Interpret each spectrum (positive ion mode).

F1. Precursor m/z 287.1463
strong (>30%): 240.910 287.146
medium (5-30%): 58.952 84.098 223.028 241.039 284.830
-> Best ion formula, uncertain: C12H24NaO6+. A better scan would help confirm this. It comes off at 174 s.

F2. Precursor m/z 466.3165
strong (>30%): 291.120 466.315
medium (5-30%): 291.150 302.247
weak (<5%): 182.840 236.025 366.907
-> Best ion formula, uncertain: C26H44NO6+. A better scan would help confirm this. Some main peaks are unassigned, so the spectrum may be mixed. It comes off at 270 s.

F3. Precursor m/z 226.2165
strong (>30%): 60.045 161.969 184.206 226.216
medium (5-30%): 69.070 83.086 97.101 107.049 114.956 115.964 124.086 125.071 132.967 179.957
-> The ion is C14H28NO+. It comes off at 711 s.

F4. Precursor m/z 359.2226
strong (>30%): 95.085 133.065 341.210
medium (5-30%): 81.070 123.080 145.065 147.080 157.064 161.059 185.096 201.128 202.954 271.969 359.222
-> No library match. Candidate ion formulas, none certain: C22H31O4+ (score 0.83, explains 81%). Under C22H31O4+: fragment formulas: 341.210 C22H29O3+, 201.128 C14H17O+, 185.096 C13H13O+, 161.059 C10H9O2+, 157.064 C11H9O+, 147.080 C10H11O+, 145.065 C10H9O+, 133.065 C9H9O+, 123.080 C8H11O+, 95.085 C7H11+, 81.070 C6H9+. It comes off at 239 s.

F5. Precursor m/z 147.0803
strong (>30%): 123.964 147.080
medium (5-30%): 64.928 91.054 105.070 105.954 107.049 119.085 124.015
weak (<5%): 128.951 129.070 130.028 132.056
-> The ion is C10H11O+. It comes off at 296 s.

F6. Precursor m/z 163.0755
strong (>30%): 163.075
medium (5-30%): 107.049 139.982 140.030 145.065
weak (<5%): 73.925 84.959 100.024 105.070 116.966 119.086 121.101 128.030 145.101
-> Best ion formula, uncertain: C10H11O2+. It comes off at 194 s.

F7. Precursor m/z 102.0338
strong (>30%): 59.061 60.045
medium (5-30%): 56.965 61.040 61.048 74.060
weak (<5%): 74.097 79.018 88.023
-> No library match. Formula: undetermined. It comes off at 498 s.

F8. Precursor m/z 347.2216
strong (>30%): 113.060 [C6H9O2+] 133.065 [C9H9O+] 147.080 [C10H11O+]
medium (5-30%): 107.049 [C7H7O+] 161.096 [C11H13O+] 301.214 347.222 [precursor]
weak (<5%): 80.948 95.085 148.083 179.854 187.050 187.110 283.206
-> Ion C21H31O4+, likely [M+H]+ of C21H30O4; structure open. (p = 0.79). It comes off at 297 s.

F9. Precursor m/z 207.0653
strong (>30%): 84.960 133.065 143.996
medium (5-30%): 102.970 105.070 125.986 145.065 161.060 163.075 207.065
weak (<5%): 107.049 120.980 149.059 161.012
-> Reads as calcium adduct ion (CaC5H15N2O4+). (p = 0.91). It comes off at 163 s.

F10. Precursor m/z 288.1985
strong (>30%): 90.977 184.206 [C12H26N+] 271.172 [C15H27O2S+] 288.197 [precursor]
medium (5-30%): 55.055 [C4H7+] 67.055 [C5H7+] 69.070 [C5H9+] 81.070 [C6H9+] 83.085 [C6H11+] 87.026 [C4H7S+] 95.085 [C7H11+] 97.101 [C7H13+] 109.101 [C8H13+] 242.194 [C14H28NS+]
-> [M+H]+ of C15H29NO2S; a weak lead is 2-undecyl-1,3-thiazolidine-4-carboxylic Acid, CCCCCCCCCCCC1NC(C(=O)O)CS1 or something close to it. Class: Carboxylic acids and derivatives. (p = 0.55). It comes off at 329 s.
Possible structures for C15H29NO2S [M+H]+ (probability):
  2-undecyl-1,3-thiazolidine-4-carboxylic Acid, CCCCCCCCCCCC1NC(C(=O)O)CS1 (0.55)
  2-undecan-2-yl-1,3-thiazolidine-4-carboxylic acid, CCCCCCCCCC(C)C1NC(C(=O)O)CS1 (0.10)
  none of these (0.35)

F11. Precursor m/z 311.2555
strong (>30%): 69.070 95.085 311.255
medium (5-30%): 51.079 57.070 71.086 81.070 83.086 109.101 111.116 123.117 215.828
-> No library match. Candidate ion formulas, none certain: C17H36NaO3+ (score 0.13, explains 80%). By mass alone: 109.101 C8H13+, 95.085 C7H11+, 83.086 C6H11+, 81.070 C6H9+, 71.086 C5H11+, 69.070 C5H9+, 57.070 C4H9+. It comes off at 455 s.

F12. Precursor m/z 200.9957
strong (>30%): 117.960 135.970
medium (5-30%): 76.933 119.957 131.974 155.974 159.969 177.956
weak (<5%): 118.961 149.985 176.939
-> Likely inorganic or metal-containing ion. (p = 0.80). It comes off at 719 s.

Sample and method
Source: Homo sapiens
Acquired on: Q Exactive
Preparation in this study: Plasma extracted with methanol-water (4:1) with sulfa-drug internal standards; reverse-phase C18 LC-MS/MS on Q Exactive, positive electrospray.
Extract: methanol-water (4:1)
Time: Visit1
Sampling clock time: 5:20
Material: blood plasma
Method: C18 positive mode Q Exactive
Clinical group: sleep deprivation
Dataset: ONR Primary - Human-Plasma
